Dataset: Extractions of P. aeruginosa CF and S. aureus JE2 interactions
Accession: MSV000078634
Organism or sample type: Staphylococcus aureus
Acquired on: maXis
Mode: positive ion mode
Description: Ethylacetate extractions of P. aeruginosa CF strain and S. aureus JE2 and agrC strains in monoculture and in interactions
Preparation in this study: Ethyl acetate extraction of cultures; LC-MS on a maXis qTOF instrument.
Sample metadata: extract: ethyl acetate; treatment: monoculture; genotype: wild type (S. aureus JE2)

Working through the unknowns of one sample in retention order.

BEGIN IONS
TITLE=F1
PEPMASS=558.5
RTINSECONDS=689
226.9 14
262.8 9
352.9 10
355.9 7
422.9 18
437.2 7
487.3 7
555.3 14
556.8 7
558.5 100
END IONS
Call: Reads as inorganic or metal-containing ion.

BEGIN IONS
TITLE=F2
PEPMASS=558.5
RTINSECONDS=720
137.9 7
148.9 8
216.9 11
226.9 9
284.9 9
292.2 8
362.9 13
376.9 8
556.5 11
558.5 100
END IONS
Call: Reads as inorganic or metal-containing ion.
